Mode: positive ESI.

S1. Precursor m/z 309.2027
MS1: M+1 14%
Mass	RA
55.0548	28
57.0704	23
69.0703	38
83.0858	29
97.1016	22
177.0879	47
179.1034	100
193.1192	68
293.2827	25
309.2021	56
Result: Ion formula probably C16H30NaO4+. This spectrum alone may not be enough to confirm it. Confidence 0.68. tR 7.2 min. CE 40.
Fragment ions: 309.2021 = precursor; 193.1192 = C10H18NaO2+; 177.0879 = C9H14NaO2+; 97.1016 = C7H13+; 83.0858 = C6H11+; 69.0703 = C5H9+; 57.0704 = C4H9+; 55.0548 = C4H7+

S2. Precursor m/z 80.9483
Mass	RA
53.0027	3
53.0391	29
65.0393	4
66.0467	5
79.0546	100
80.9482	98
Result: No confident match or formula. tR 7.2 min. CE 40.

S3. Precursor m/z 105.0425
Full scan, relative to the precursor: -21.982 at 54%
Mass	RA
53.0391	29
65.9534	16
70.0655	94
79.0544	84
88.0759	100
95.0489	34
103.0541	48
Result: Low-mass fragments fit 53.0391 C4H5+. tR 7.2 min. CE 40.

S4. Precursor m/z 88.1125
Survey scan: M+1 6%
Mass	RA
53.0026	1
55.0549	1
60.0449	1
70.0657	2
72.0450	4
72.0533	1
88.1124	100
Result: Unassigned. tR 7.2 min. CE 40.

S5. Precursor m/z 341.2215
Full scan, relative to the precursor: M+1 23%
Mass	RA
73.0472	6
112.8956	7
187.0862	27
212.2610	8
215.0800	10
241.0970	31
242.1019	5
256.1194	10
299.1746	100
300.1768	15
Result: Formula candidates: C21H29N2O2+, score 0.52. Assuming C21H29N2O2+: main product ions: 299.1746 C18H23N2O2+, 241.0970 C14H13N2O2+, 187.0862 C11H11N2O+. Neutral losses: C3H6 to 299.1746. tR 7.2 min. CE 40.

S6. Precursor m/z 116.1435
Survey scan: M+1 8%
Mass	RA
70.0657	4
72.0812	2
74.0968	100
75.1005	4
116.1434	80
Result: Ion C7H18N+, likely [M+H]+ of C7H17N; structure open. Class: Organonitrogen compounds. Confidence 0.89. tR 7.2 min. CE 40.
Ranked candidates for C7H17N [M+H]+: Butylisopropylamine, CCCCNC(C)C 0.17; methanidyl(dipropyl)azanium, [CH2-][NH+](CCC)CCC 0.03; other 0.80
Fragment ions: 116.1434 = precursor; 74.0968 = C4H12N+ (loss of C3H6)

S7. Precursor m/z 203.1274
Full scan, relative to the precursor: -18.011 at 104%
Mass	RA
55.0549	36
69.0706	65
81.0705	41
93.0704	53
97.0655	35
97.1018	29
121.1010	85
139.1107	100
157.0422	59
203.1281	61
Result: Composition C10H19O4+; not identified further. Class: Fatty Acyls. May be an in-source fragment. Confidence 1.00. tR 7.2 min. CE 40.
Fragment ions: 203.1281 = precursor; 121.1010 = C9H13+ (loss of CH6O4); 97.1018 = C7H13+; 97.0655 = C6H9O+; 93.0704 = C7H9+; 81.0705 = C6H9+; 69.0706 = C5H9+; 55.0549 = C4H7+

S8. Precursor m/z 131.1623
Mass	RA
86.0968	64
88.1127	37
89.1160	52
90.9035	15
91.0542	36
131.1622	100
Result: Composition C8H20N+; not identified further. The selected precursor is its M+1 isotope peak. tR 7.2 min. CE 40.

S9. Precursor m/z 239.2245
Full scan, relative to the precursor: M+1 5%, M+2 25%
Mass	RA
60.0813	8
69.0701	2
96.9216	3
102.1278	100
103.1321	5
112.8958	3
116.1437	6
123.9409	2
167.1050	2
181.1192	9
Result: Low-mass fragments fit 116.1437 C7H18N+, 102.1278 C6H16N+, 60.0813 C3H10N+. tR 7.2 min. CE 40.

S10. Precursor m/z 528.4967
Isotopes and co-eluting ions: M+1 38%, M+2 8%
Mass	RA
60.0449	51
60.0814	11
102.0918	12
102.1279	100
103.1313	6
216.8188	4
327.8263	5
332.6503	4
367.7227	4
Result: Formula candidates: C32H66NO4+, score 0.72. Low-mass fragments fit 102.1279 C6H16N+, 102.0918 C5H12NO+, 60.0814 C3H10N+, 60.0449 C2H6NO+. tR 7.2 min. CE 40.

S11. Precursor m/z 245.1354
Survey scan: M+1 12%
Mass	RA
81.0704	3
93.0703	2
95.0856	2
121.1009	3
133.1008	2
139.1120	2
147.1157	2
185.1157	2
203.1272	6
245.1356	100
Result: Formula candidates: C10H22NaO5+, score 0.18. Neutral losses: C2H4O2 to 185.1157. Low-mass fragments fit 133.1008 C10H13+, 121.1009 C9H13+, 95.0856 C7H11+, 93.0703 C7H9+, 81.0704 C6H9+. tR 7.2 min. CE 40.

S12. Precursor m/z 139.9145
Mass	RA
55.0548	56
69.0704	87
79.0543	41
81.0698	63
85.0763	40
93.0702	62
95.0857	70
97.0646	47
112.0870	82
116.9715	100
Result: No annotation. tR 7.2 min. CE 40.

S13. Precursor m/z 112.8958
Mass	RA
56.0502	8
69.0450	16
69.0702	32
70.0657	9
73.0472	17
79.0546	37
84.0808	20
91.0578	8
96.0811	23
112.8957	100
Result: Unassigned. tR 7.2 min. CE 40.

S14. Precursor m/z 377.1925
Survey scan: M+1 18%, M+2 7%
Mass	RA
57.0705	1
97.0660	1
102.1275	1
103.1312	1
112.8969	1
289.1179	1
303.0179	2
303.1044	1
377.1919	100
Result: Composition C16H34KO7+; not identified further. Another ion of the same compound would help confirm this. tR 7.2 min. CE 40.

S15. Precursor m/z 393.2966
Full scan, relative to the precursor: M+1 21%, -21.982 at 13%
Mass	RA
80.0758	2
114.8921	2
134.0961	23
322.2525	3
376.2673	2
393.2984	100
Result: Formula candidates: C19H41N2O6+, score 0.14. Low-mass fragments fit 134.0961 C9H12N+. tR 7.2 min. CE 40.

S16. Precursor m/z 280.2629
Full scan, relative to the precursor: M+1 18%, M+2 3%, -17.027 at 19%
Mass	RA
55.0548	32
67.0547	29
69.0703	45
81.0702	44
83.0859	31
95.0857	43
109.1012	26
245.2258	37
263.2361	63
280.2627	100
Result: Composition C18H34NO+; not identified further. Class: Fatty Acyls. Confidence 1.00. tR 7.2 min. CE 40.
Fragment ions: 280.2627 = precursor; 245.2258 = C18H29+ (loss of H2O + NH3); 109.1012 = C8H13+; 95.0857 = C7H11+; 83.0859 = C6H11+; 81.0702 = C6H9+; 69.0703 = C5H9+; 67.0547 = C5H7+; 55.0548 = C4H7+

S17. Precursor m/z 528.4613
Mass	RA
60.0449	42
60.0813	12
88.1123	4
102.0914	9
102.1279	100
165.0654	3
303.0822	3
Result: Formula candidates: C31H62NO5+, score 0.93. Low-mass fragments fit 102.1279 C6H16N+, 102.0914 C5H12NO+, 60.0813 C3H10N+, 60.0449 C2H6NO+. The spectrum may be mixed. tR 7.2 min. CE 40.

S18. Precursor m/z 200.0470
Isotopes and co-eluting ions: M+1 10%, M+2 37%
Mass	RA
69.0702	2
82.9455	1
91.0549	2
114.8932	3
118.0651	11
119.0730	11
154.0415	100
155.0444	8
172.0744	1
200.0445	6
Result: [M+H]+ of C9H10ClNO2; probably Fenclonine, NC(Cc1ccc(Cl)cc1)C(=O)O or a near isomer. Class: Carboxylic acids and derivatives. Confidence 0.77. tR 7.2 min. CE 40.
Ranked candidates for C9H10ClNO2 [M+H]+: Fenclonine, NC(Cc1ccc(Cl)cc1)C(=O)O 0.46; other 0.54
Fragment ions: 154.0415 = C8H9ClN+ (loss of CH2O2); 119.0730 = C8H9N+•; 118.0651 = C8H8N+ (loss of CH3ClO2)

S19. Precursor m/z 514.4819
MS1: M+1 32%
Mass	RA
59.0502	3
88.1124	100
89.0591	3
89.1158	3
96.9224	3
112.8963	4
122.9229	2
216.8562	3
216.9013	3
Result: Ion formula probably C31H64NO4+. A better scan would help confirm this. Confidence 0.80. tR 7.2 min. CE 40.

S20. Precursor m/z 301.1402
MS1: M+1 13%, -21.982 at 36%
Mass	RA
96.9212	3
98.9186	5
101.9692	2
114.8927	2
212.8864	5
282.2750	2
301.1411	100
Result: Composition C16H22NaO4+; not identified further. Another ion of the same compound would help confirm this. tR 7.2 min. CE 40.

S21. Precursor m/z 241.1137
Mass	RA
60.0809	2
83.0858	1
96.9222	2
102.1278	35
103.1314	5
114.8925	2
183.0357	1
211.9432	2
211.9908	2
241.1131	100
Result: Low-mass fragments fit 60.0809 C3H10N+. The spectrum may be mixed. tR 7.2 min. CE 40.

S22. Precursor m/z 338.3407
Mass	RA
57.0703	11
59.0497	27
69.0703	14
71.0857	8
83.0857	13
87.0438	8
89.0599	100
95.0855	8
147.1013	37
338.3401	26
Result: Composition C22H44NO+; not identified further. Some main peaks are unassigned, so the spectrum may be mixed. tR 7.2 min. CE 40.

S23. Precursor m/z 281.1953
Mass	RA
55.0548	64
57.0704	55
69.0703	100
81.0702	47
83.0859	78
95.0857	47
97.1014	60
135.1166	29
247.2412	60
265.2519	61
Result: Ion formula probably C13H29O6+. Confidence 0.65. The spectrum may be mixed. tR 7.2 min. CE 40.
Fragment ions: 135.1166 = C10H15+; 97.1014 = C7H13+; 95.0857 = C7H11+; 83.0859 = C6H11+; 81.0702 = C6H9+; 69.0703 = C5H9+; 57.0704 = C4H9+; 55.0548 = C4H7+

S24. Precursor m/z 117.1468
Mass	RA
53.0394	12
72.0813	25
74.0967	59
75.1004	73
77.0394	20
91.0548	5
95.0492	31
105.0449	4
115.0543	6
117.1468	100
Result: Composition C7H18N+; not identified further. The selected precursor is its M+1 isotope peak. tR 7.2 min. CE 40.

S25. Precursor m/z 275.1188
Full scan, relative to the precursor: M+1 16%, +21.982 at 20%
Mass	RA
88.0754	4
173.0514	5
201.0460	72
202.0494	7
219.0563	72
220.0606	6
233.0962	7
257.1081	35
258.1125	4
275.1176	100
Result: Formula candidates: C15H16FN2O2+, score 0.11. Neutral losses: H2O to 257.1081, C4H8 to 219.0563. Low-mass fragments fit 88.0754 C4H10NO+. tR 7.2 min. CE 40.

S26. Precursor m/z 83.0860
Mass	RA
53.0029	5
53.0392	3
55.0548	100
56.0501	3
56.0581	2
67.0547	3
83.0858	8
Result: Neutral losses: C2H4 to 55.0548. Low-mass fragments fit 55.0548 C4H7+. The spectrum may be mixed. tR 7.2 min. CE 40.

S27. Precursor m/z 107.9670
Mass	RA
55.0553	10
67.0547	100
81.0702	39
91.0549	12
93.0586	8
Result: Unassigned. tR 7.2 min. CE 40.

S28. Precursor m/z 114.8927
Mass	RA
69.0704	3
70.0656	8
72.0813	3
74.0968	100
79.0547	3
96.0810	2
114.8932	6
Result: Unknown. tR 7.2 min. CE 40.

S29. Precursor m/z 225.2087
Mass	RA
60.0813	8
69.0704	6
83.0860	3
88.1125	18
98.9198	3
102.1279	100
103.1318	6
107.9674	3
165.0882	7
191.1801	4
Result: Low-mass fragments fit 102.1279 C6H16N+, 88.1125 C5H14N+, 60.0813 C3H10N+. tR 7.2 min. CE 40.

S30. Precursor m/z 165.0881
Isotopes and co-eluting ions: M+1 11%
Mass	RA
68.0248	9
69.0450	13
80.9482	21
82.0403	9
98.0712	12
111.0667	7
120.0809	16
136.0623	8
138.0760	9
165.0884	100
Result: Ion formula probably C6H9N6+. This spectrum alone may not be enough to confirm it. Confidence 0.83. tR 7.2 min. CE 40.
Fragment ions: 165.0884 = precursor; 136.0623 = C5H6N5+ (loss of CH3N); 111.0667 = C4H7N4+ (loss of C2H2N2); 98.0712 = C4H8N3+ (loss of C2HN3); 82.0403 = C3H4N3+ (loss of C3H5N3); 69.0450 = C3H5N2+ (loss of C3H4N4)

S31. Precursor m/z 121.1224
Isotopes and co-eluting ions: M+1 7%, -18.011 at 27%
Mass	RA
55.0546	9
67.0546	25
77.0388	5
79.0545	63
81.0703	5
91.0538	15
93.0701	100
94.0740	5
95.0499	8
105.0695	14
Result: No confident match or formula. tR 7.2 min. CE 40.

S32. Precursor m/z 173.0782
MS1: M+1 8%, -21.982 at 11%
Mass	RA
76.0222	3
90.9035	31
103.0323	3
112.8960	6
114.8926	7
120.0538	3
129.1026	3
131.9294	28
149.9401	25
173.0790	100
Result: Likely inorganic or metal-containing ion. Confidence 0.80. tR 7.2 min. CE 40.

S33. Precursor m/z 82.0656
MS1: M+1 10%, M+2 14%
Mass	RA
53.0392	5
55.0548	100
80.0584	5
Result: Ion formula probably C5H8N+. Confidence 0.64. tR 7.2 min. CE 40.
Fragment ions: 55.0548 = C4H7+ (loss of HCN); 53.0392 = C4H5+ (loss of CH3N)

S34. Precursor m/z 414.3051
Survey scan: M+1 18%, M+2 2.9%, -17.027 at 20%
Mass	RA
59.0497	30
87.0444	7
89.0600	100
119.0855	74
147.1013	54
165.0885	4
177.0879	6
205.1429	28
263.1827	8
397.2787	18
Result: Ion C19H44NO8+, likely [M+NH4]+ of C19H40O8; structure open. Confidence 0.77. tR 7.2 min. CE 40.
Fragment ions: 397.2787 = C19H41O8+ (loss of NH3); 205.1429 = C10H21O4+; 147.1013 = C7H15O3+; 119.0855 = C9H11+; 89.0600 = C4H9O2+; 87.0444 = C4H7O2+; 59.0497 = C3H7O+

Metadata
Sample origin: Homo sapiens
Mass spectrometer: Thermo Q Exactive HF-X Orbitrap
Method: positive ion mode
Genotype: ESRP1 knockdown (shRNA)
Material: gastric cancer cells
Strain: SNU-668 Erastin-resistant
Sample metadata: treatment: Knockout; chromatography: Reversed phase; ACQUITY UPLC HSS T3 (100 x 2.1 mm, 1.8 µm)
Study: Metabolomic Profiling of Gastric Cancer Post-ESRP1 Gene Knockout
